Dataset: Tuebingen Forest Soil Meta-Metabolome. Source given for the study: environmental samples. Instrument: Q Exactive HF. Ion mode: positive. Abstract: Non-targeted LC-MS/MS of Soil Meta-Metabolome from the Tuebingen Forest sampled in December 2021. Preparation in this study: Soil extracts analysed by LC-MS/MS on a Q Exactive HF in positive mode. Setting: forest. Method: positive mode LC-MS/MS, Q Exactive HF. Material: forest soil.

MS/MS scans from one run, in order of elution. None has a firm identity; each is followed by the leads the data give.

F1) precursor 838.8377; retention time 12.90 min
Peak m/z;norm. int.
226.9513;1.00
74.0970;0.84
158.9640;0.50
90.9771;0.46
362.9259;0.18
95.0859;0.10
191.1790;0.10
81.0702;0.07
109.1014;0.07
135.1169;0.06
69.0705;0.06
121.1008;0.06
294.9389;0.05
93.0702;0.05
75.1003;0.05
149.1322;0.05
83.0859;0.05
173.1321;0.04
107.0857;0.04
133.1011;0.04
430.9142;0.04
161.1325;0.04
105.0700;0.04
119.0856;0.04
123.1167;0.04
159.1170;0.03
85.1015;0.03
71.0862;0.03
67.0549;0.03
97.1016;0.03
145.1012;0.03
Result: Small ions: 135.1169 C10H15+, 109.1014 C8H13+, 95.0859 C7H11+, 81.0702 C6H9+, 74.0970 C4H12N+. No formula scored well. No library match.

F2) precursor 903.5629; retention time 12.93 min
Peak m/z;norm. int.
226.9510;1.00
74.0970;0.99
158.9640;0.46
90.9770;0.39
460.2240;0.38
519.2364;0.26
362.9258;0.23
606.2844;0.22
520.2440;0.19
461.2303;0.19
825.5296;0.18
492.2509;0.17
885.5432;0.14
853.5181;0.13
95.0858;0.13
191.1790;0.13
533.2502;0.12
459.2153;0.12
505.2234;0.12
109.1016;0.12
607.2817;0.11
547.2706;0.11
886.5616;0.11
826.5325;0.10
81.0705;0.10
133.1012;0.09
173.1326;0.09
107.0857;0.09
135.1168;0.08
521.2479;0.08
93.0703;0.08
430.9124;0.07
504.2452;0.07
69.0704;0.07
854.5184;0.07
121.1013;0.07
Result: Ion formula probably C55H75N4O7+. This spectrum alone may not be enough to confirm it. Confidence 0.65.
Assigned peaks: 69.0704 = C5H9+ | 74.0970 = C4H12N+ | 81.0705 = C6H9+ | 93.0703 = C7H9+ | 95.0858 = C7H11+ | 107.0857 = C8H11+ | 109.1016 = C8H13+ | 135.1168 = C10H15+ | 173.1326 = C13H17+ | 191.1790 = C14H23+ | 459.2153 = C27H29N3O4+• | 460.2240 = C27H30N3O4+ | 492.2509 = C28H34N3O5+ | 519.2364 = C29H33N3O6+• | 520.2440 = C29H34N3O6+ | 606.2844 = C36H38N4O5+• | 607.2817 = C37H39N2O6+ | 825.5296 = C50H71N3O7+• | 886.5616 = C55H74N4O6+•
Candidates for C55H74N4O7 [M+H]+, with the chance of each: C=Cc1c(C)c2cc3nc(c4c5nc(cc6[nH]c(cc1[nH]2)c(C)c6CC)C(C)=C5C(=O)OC4(O)C(=O)OC)C(CCC(=O)OCC=C(C)CCCC(C)CCCC(C)CCCC(C)C)C3C, p=8% | CCC1=C(C)C2=NC1=CC1=C(C)C3=C(O)C(O)(C(=O)OC)C(=C4NC(=CC5=NC(=C2)C(C(C)=O)=C5C)C(C)C4CCC(=O)OCC=C(C)CCCC(C)CCCC(C)CCCC(C)C)C3=N1, p=3% | something else, p=89%

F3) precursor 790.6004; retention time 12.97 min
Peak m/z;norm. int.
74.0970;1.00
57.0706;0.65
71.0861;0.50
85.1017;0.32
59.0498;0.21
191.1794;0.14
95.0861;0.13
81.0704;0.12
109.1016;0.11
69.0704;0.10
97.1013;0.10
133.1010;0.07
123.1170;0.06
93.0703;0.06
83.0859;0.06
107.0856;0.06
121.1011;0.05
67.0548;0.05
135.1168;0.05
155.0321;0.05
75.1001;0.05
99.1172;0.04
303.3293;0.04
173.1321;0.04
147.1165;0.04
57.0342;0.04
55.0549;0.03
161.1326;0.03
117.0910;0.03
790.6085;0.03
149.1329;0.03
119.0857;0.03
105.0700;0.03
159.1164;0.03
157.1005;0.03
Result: Small ions: 135.1168 C10H15+, 123.1170 C9H15+, 109.1016 C8H13+, 107.0856 C8H11+, 97.1013 C7H13+, 95.0861 C7H11+, 93.0703 C7H9+, 85.1017 C6H13+, 83.0859 C6H11+, 81.0704 C6H9+, 74.0970 C4H12N+, 71.0861 C5H11+, 69.0704 C5H9+, 67.0548 C5H7+. No formula scored well. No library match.

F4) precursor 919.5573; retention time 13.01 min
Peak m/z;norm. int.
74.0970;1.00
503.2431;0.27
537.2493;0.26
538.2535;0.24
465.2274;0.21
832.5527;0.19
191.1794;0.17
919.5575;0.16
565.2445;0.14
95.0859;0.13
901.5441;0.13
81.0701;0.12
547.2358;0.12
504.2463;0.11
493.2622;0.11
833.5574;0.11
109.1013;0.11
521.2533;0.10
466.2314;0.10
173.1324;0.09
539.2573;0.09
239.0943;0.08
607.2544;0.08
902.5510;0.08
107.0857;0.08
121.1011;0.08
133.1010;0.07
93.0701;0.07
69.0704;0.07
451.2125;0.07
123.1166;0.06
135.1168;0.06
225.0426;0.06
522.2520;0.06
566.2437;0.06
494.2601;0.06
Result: Precursor loses C3H2O3 to 833.5574. Small ions: 173.1324 C13H17+, 135.1168 C10H15+, 123.1166 C9H15+, 109.1013 C8H13+, 107.0857 C8H11+, 95.0859 C7H11+, 93.0701 C7H9+, 81.0701 C6H9+, 74.0970 C4H12N+, 69.0704 C5H9+. No formula scored well. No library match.

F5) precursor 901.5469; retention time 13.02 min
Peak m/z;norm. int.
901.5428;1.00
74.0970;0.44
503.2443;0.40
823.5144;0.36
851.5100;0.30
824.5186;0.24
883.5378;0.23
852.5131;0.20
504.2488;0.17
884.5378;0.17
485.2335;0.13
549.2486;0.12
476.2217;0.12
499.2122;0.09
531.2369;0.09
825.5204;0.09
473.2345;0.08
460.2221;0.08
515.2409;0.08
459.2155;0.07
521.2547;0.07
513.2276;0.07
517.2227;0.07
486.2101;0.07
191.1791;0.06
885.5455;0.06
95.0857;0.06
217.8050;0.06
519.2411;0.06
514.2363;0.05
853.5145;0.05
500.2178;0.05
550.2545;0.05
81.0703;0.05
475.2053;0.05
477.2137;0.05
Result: Precursor loses H2O to 883.5378. Small ions: 95.0857 C7H11+, 81.0703 C6H9+, 74.0970 C4H12N+. No formula scored well. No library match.

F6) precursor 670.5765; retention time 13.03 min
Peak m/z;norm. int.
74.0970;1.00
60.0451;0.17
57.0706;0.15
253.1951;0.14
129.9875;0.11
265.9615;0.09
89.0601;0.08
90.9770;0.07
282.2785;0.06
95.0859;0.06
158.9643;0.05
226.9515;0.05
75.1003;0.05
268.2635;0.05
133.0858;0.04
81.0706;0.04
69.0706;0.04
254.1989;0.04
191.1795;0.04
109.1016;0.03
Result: Ion formula probably C43H76NO4+. Confidence 0.56.
Assigned peaks: 57.0706 = C4H9+ | 60.0451 = C2H6NO+ | 74.0970 = C4H12N+ | 81.0706 = C6H9+ | 95.0859 = C7H11+ | 253.1951 = C19H25+ | 268.2635 = C17H34NO+

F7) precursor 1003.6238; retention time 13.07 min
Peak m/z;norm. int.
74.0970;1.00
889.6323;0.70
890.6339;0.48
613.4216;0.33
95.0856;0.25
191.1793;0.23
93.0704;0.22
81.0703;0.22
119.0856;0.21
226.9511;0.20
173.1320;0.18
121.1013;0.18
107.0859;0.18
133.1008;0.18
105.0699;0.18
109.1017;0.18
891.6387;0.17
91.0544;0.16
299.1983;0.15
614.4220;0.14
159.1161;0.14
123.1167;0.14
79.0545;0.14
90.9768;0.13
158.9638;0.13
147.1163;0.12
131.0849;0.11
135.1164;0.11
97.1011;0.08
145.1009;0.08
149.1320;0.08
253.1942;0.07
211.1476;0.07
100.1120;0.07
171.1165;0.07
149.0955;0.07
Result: Small ions: 123.1167 C9H15+, 119.0856 C9H11+, 109.1017 C8H13+, 107.0859 C8H11+, 105.0699 C8H9+, 100.1120 C6H14N+, 97.1011 C7H13+, 95.0856 C7H11+, 93.0704 C7H9+, 91.0544 C7H7+, 81.0703 C6H9+, 79.0545 C6H7+, 74.0970 C4H12N+. Possible markers: 91.0544 (benzyl or tropylium). No formula scored well. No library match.

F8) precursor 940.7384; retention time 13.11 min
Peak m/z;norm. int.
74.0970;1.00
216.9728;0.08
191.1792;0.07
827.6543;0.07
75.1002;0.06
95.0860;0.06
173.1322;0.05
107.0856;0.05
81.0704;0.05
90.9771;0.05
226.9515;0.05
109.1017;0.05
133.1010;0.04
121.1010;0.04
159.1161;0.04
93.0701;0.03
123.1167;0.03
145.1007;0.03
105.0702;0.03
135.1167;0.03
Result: Small ions: 95.0860 C7H11+, 74.0970 C4H12N+. No formula scored well. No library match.

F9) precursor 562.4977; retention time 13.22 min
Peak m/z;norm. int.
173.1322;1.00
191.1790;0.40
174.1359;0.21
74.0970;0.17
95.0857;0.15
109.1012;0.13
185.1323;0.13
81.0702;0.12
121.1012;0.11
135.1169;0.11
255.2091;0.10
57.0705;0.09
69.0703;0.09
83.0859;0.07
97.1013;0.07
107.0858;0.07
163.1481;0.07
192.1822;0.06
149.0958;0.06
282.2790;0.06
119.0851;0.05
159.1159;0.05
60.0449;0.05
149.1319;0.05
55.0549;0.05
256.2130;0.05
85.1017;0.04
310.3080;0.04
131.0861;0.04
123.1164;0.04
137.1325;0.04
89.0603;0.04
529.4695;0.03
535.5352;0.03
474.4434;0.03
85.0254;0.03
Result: Small ions: 163.1481 C12H19+, 135.1169 C10H15+, 109.1012 C8H13+, 107.0858 C8H11+, 97.1013 C7H13+, 95.0857 C7H11+, 83.0859 C6H11+, 81.0702 C6H9+, 74.0970 C4H12N+, 69.0703 C5H9+. No formula scored well. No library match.

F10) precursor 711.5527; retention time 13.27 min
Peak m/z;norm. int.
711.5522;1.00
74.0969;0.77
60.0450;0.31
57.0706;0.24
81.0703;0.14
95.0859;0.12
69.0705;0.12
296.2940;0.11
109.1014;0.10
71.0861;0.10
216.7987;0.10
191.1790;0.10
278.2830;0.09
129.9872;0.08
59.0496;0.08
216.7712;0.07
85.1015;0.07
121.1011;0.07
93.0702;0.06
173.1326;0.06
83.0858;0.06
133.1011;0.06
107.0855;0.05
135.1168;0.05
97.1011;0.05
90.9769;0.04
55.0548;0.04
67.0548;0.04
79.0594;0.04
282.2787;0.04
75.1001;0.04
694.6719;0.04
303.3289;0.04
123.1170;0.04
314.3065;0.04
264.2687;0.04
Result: Small ions: 173.1326 C13H17+, 135.1168 C10H15+, 123.1170 C9H15+, 109.1014 C8H13+, 107.0855 C8H11+, 97.1011 C7H13+, 95.0859 C7H11+, 93.0702 C7H9+, 85.1015 C6H13+, 83.0858 C6H11+, 81.0703 C6H9+, 74.0969 C4H12N+, 71.0861 C5H11+, 69.0705 C5H9+, 67.0548 C5H7+, 59.0496 C3H7O+, 55.0548 C4H7+. No formula scored well. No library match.

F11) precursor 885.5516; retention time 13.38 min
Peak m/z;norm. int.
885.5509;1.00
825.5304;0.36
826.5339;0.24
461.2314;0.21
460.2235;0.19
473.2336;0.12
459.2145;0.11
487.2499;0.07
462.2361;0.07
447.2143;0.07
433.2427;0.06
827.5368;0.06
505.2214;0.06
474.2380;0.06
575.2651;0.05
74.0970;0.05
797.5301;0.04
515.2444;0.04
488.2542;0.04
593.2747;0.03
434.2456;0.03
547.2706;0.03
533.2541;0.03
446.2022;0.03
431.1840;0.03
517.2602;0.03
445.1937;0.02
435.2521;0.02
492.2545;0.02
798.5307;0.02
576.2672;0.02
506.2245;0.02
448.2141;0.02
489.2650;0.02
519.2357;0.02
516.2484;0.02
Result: Ion formula probably C55H73N4O6+.

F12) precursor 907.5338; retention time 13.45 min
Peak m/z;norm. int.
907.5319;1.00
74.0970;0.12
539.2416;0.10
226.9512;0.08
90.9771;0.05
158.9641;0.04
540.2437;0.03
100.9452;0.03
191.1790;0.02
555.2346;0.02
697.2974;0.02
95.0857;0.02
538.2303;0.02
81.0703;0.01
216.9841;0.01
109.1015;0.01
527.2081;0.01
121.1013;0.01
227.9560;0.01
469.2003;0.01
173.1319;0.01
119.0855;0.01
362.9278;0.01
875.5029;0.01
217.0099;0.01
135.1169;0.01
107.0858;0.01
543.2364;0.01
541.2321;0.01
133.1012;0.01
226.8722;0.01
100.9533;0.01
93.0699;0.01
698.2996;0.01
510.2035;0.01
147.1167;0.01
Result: Small ions: 147.1167 C11H15+, 135.1169 C10H15+, 119.0855 C9H11+, 109.1015 C8H13+, 107.0858 C8H11+, 95.0857 C7H11+, 93.0699 C7H9+, 81.0703 C6H9+, 74.0970 C4H12N+. No formula scored well. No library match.

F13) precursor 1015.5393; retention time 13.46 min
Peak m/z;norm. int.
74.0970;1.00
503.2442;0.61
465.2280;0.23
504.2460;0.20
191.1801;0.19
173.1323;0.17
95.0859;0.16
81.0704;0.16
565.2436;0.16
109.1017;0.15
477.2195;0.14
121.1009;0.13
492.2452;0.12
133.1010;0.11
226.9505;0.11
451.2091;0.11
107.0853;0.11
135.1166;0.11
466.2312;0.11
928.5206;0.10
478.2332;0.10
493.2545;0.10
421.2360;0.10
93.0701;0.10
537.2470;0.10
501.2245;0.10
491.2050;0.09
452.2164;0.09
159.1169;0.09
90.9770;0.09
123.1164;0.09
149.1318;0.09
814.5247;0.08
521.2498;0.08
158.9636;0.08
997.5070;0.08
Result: Small ions: 159.1169 C12H15+, 109.1017 C8H13+, 107.0853 C8H11+, 95.0859 C7H11+, 93.0701 C7H9+, 81.0704 C6H9+, 74.0970 C4H12N+. No formula scored well. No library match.

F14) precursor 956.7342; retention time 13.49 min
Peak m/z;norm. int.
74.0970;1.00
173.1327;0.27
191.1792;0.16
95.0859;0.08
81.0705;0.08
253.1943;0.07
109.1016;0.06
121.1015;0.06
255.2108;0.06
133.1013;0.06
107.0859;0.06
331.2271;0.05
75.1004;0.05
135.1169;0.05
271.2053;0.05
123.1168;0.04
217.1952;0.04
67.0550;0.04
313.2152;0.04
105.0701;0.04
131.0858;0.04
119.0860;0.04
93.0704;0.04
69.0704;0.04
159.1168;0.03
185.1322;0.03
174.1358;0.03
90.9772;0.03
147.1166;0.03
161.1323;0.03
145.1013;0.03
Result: Small ions: 173.1327 C13H17+, 109.1016 C8H13+, 107.0859 C8H11+, 95.0859 C7H11+, 81.0705 C6H9+, 74.0970 C4H12N+. No formula scored well. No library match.

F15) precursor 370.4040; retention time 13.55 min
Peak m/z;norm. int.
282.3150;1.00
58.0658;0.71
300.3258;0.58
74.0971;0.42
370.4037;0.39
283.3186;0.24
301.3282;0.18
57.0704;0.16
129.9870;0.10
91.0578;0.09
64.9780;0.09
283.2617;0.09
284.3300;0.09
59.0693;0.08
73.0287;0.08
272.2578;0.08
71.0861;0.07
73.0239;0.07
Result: The ion is C24H52NO+. Confidence 1.00.
Assigned peaks: 57.0704 = C4H9+ | 58.0658 = C3H8N+ | 71.0861 = C5H11+ | 74.0971 = C4H12N+ | 300.3258 = C19H42NO+ loss of C5H10 | 370.4037 = C24H52NO+ precursor

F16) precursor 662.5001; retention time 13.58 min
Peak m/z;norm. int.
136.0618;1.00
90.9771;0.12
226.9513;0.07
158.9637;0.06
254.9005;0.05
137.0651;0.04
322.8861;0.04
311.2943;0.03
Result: Ion formula probably C40H64N5O3+. Confidence 0.53.
Assigned peaks: 136.0618 = C5H6N5+
Candidates for C40H63N5O3 [M+H]+, with the chance of each: adenosylhopane, CC(CCC1OC(n2cnc3c(N)ncnc32)C(O)C1O)C1CCC2(C)C1CCC1(C)C2CCC2C3(C)CCCC(C)(C)C3CCC21C, p=46% | something else, p=54%
